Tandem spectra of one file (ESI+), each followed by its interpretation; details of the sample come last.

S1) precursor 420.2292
pk 297.150 356; pk 296.148 2037; pk 295.145 9999 C18H19N2O2+; pk 280.121 475
pk 277.133 370; pk 180.102 768 C10H14NO2+; pk 166.087 3003 C9H12NO2+; pk 164.071 270
pk 130.066 1578 C9H8N+
Assignment: Best ion formula, uncertain: C25H30N3O3+. Confidence 0.61. Retention 5.2 min.

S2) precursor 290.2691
pk 290.267 4504 C16H36NO3+ precursor; pk 243.252 1466; pk 242.248 9999 C15H32NO+ (loss of CH4O2); pk 159.116 553
pk 158.934 596; pk 118.087 1020 C5H12NO2+; pk 88.077 3283; pk 74.934 640
Assignment: Best ion formula, uncertain: C16H36NO3+. Confidence 0.50. Retention 5.4 min.
Candidates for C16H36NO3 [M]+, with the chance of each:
  dodecyl-hydroxy-bis(2-hydroxyethyl)azanium, CCCCCCCCCCCC[N+](O)(CCO)CCO, p=43%
  something else, p=57%

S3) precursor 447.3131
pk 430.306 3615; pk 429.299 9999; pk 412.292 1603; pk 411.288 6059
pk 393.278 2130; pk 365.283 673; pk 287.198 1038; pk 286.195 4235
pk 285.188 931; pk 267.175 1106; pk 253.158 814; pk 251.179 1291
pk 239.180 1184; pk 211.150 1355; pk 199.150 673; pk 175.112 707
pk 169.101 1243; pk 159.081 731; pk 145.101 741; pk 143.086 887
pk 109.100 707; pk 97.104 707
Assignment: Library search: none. No formula scored well. Low-mass fragments fit 143.086 C11H11+. Retention 5.6 min.

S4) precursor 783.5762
pk 375.286 414; pk 374.278 1445; pk 373.274 5239 C24H37O3+; pk 359.286 339
pk 358.283 2383; pk 357.279 9701 C24H37O2+; pk 356.267 2844; pk 355.264 9999 C24H35O2+
pk 340.272 236; pk 339.268 880; pk 338.257 936; pk 337.254 3127 C24H33O+
pk 321.258 232; pk 319.243 410 C24H31+; pk 261.186 250; pk 247.170 314
pk 243.211 218; pk 221.154 283; pk 215.180 267; pk 213.165 205
pk 195.139 318
Assignment: [M+H]+ of C48H78O8; a weak lead is CC(CCC(=O)O)C1CCC2C3C(O)CC4CC(OC(=O)CCC(C)C5CCC6C7C(O)CC8CC(O)CCC8(C)C7CC(O)C56C)CCC4(C)C3CCC12C or something close to it. Confidence 0.52. Retention 6.1 min.
Candidates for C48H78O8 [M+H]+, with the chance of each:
  CC(CCC(=O)O)C1CCC2C3C(O)CC4CC(OC(=O)CCC(C)C5CCC6C7C(O)CC8CC(O)CCC8(C)C7CC(O)C56C)CCC4(C)C3CCC12C, p=38%
  CC(CCC(=O)OC1CCC2(C)C(C1)CC(O)C1C2CC(O)C2(C)C(C(C)CCC(=O)O)CCC12)C1CCC2C3CCC4CC(O)CCC4(C)C3CC(O)C12C, p=10%
  CC(CCC(=O)OC1CCC2(C)C(C1)CC(O)C1C2CC(O)C2(C)C(C(C)CCC(=O)O)CCC12)C1CCC2C3C(O)CC4CC(O)CCC4(C)C3CCC12C, p=7%
  something else, p=45%

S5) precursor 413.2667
pk 413.266 9999 C24H38NaO4+ precursor; pk 411.221 881; pk 373.275 325 C24H37O3+ (loss of HNaO); pk 357.278 498 C22H38NaO2+ (loss of C2O2)
pk 356.268 543; pk 355.263 1709; pk 338.257 387; pk 337.254 1261 C24H33O+ (loss of H5NaO3)
pk 319.242 217; pk 247.170 376 C16H23O2+; pk 227.180 278 C17H23+; pk 213.165 356 C16H21+
pk 199.150 224 C15H19+; pk 161.133 379 C12H17+; pk 159.118 428 C12H15+; pk 147.118 509 C11H15+
pk 145.103 305; pk 135.117 395 C10H15+; pk 133.101 297 C10H13+; pk 121.102 277 C9H13+
pk 119.087 349 C9H11+; pk 107.086 280 C8H11+
Assignment: Likely formula C24H38O4 ([M+Na]+, ion C24H38NaO4+). Likely class: Steroids and steroid derivatives. Confidence 0.94. Retention 6.1 min.
Candidates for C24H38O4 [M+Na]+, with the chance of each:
  Apocholic acid, CC(CCC(=O)O)C1CCC2=C3CCC4CC(O)CCC4(C)C3CC(O)C21C, p=30%
  3a,7k-chenodeoxy-cholic-acid, CC(CCC(=O)O)C1CCC2C3C(=O)CC4CC(O)CCC4(C)C3CCC12C, p=17%
  7alpha,12alpha-Dihydroxy-5beta-chol-3-en-24-oic Acid, CC(CCC(=O)O)C1CCC2C3C(O)CC4C=CCCC4(C)C3CC(O)C12C, p=3%
  something else, p=50%

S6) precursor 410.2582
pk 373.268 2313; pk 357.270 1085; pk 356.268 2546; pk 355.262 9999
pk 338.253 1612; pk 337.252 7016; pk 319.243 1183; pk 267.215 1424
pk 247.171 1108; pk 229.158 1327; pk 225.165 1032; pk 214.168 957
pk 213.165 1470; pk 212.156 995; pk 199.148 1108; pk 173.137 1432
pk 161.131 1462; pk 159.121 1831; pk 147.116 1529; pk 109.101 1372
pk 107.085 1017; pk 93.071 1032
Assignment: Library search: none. No formula scored well. Low-mass fragments fit 109.101 C8H13+. Retention 6.2 min.

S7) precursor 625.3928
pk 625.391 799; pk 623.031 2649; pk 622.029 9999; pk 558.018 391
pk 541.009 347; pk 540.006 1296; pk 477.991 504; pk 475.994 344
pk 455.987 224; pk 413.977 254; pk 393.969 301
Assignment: Best ion formula, uncertain: C34H57O10+. The call may need more than this one scan. Some main peaks are unassigned, so the spectrum may be mixed. Retention 6.8 min.

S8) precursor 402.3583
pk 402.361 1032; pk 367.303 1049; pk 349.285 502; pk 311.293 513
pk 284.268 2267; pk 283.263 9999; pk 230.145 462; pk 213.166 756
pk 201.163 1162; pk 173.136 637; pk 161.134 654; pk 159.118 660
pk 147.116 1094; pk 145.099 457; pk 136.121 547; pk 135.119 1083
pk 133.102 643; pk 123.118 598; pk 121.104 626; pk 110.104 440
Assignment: Best ion formula, uncertain: C23H48NO4+. Retention 6.8 min.

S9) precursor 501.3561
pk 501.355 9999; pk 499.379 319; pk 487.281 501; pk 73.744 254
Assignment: Ion formula C29H50NaO5+; adduct and structure open. This ion alone may not settle the call. Retention 6.8 min.

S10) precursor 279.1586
pk 150.026 1377; pk 149.024 9999 C8H5O3+; pk 121.029 1107 C7H5O2+; pk 95.088 398
Assignment: Likely formula C16H22O4 ([M+H]+, ion C16H23O4+). Likely class: Benzene and substituted derivatives. Confidence 0.77. Retention 7.0 min.
Candidates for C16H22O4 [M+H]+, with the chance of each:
  Dibutyl phthalate, CCCCOC(=O)c1ccccc1C(=O)OCCCC, p=32%
  Diisobutyl phthalate, CC(C)COC(=O)c1ccccc1C(=O)OCC(C)C, p=6%
  Octyl hydrogen phthalate, CCCCCCCCOC(=O)c1ccccc1C(=O)O, p=6%
  something else, p=56%

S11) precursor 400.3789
pk 400.383 1104 C24H50NO3+ precursor; pk 312.291 1189 C19H38NO2+ (loss of C5H12O); pk 311.296 9999 C20H39O2+ (loss of C4H11NO); pk 283.262 555
pk 115.965 751
Assignment: Best ion formula, uncertain: C24H50NO3+. Confidence 0.86. Retention 7.7 min.
Candidates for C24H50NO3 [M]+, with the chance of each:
  2-hydroxyethyl-dimethyl-(2-octadecanoyloxyethyl)azanium, CCCCCCCCCCCCCCCCCC(=O)OCC[N+](C)(C)CCO, p=45%
  something else, p=55%

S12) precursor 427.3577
pk 412.335 450; pk 275.198 332; pk 231.139 406 C15H19O2+; pk 206.124 372
pk 205.125 1047; pk 204.112 335; pk 203.108 851 C13H15O2+; pk 191.108 615 C12H15O2+
pk 189.129 505; pk 189.090 490; pk 187.112 387; pk 177.133 321
pk 177.091 1191 C11H13O2+; pk 175.111 719; pk 166.095 1396; pk 165.092 9999 C10H13O2+
pk 163.114 1231; pk 149.096 818 C10H13O+; pk 137.100 424; pk 109.102 398
pk 97.101 321; pk 81.067 328
Assignment: Likely formula C29H46O2 ([M+H]+, ion C29H47O2+). Likely class: Prenol lipids. A better scan would help confirm this. Confidence 0.70. Retention 8.3 min.
Candidates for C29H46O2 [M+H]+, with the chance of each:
  CC(C)=CCCC(C)=CCCC(C)CCCC1(C)CCc2c(C)c(O)c(C)c(C)c2O1, p=30%
  CC(C)=CCCC(C)=CCCC(C)=CCCC(C)CCc1c(C)c(O)c(C)c(C)c1O, p=5%
  something else, p=65%

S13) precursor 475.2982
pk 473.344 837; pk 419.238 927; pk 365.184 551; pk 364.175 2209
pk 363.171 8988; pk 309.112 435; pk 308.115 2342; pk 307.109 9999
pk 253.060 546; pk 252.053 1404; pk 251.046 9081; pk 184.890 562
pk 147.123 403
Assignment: Best ion formula, uncertain: C28H44O4P+. The call may need more than this one scan. Retention 8.5 min.

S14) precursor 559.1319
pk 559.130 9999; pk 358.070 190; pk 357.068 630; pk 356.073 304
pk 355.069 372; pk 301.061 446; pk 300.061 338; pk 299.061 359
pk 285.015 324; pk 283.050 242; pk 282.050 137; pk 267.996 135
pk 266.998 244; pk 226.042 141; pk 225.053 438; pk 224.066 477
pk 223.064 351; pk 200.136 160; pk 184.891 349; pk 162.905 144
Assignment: Reads as siloxane background ion. A better scan would help confirm this. Confidence 0.93. Retention 8.5 min.

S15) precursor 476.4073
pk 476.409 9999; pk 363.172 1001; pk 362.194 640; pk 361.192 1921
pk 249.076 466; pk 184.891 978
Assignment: Ion formula C28H55NNaO3+; adduct and structure open. This ion alone may not settle the call. Retention 9.3 min.

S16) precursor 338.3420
pk 338.343 5722 C22H44NO+ precursor; pk 321.314 2531; pk 303.303 2634; pk 163.149 3501 C12H19+
pk 149.133 4294 C11H17+; pk 135.118 8402 C10H15+; pk 128.108 3496 C7H14NO+; pk 125.098 3335 C8H13O+
pk 121.102 3820 C9H13+; pk 114.092 5073 C6H12NO+; pk 111.118 4379 C8H15+; pk 111.081 3933 C7H11O+
pk 109.102 3740 C8H13+; pk 100.076 7660 C5H10NO+; pk 97.102 9999 C7H13+; pk 97.066 3960 C6H9O+
pk 95.086 4121 C7H11+; pk 93.070 3022 C7H9+; pk 86.061 3276 C4H8NO+; pk 83.086 6806 C6H11+
pk 81.071 3652 C6H9+; pk 69.071 3388 C5H9+
Assignment: Likely formula C22H43NO ([M+H]+, ion C22H44NO+). Likely class: Fatty Acyls. Confidence 0.97. Retention 9.3 min.

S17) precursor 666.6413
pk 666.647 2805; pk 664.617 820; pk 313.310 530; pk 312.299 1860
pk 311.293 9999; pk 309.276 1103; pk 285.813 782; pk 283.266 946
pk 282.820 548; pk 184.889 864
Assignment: Reads as siloxane background ion. A better scan would help confirm this. Confidence 0.93. Retention 9.3 min.

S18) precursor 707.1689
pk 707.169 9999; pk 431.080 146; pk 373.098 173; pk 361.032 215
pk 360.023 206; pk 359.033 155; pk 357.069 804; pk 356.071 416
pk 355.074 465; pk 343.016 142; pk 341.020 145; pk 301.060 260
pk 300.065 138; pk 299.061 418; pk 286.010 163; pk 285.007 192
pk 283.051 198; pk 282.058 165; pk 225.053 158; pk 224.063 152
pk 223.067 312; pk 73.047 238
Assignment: Reads as siloxane background ion. A better scan would help confirm this. Confidence 0.93. Retention 9.5 min.

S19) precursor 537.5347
pk 537.541 850 C34H69N2O2+ precursor; pk 535.469 532; pk 426.802 560; pk 363.798 643
pk 318.792 815; pk 300.311 670; pk 299.305 2350; pk 284.295 705 C18H38NO+
pk 283.287 2605; pk 282.279 9999 C18H36NO+; pk 281.293 1887; pk 212.972 532
pk 184.888 567
Assignment: [M+H]+ of C34H68N2O2; a weak lead is N-[2-(hexadecanoylamino)ethyl]hexadecanamide, CCCCCCCCCCCCCCCC(=O)NCCNC(=O)CCCCCCCCCCCCCCC or something close to it. Likely class: Fatty Acyls. A better scan would help confirm this. Confidence 0.68. Retention 9.6 min.
Candidates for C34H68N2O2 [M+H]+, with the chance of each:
  N-[2-(hexadecanoylamino)ethyl]hexadecanamide, CCCCCCCCCCCCCCCC(=O)NCCNC(=O)CCCCCCCCCCCCCCC, p=68%
  something else, p=32%

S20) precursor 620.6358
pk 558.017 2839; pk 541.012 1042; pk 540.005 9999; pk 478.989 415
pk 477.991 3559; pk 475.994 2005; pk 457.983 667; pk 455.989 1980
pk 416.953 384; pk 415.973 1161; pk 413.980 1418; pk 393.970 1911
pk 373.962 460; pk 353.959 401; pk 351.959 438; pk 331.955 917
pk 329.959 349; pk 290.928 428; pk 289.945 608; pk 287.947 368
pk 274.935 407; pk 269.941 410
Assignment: Reads as inorganic or metal-containing ion. Confidence 0.80. Retention 9.7 min.

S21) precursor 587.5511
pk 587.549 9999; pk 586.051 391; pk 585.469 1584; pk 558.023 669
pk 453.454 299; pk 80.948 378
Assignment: Ion formula C36H72N2NaO2+; adduct and structure open. This ion alone may not settle the call. Retention 9.9 min.

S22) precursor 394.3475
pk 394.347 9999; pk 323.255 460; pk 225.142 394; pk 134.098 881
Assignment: Best ion formula, uncertain: C28H44N+. Retention 10.0 min.

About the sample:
Sample origin: Acinonyx jubatus
MS platform: maXis
Treatment: diet transition phase 1
Method: C18 UHPLC, maXis Q-TOF, positive mode
Extract: 50% methanol
Material: feces
Data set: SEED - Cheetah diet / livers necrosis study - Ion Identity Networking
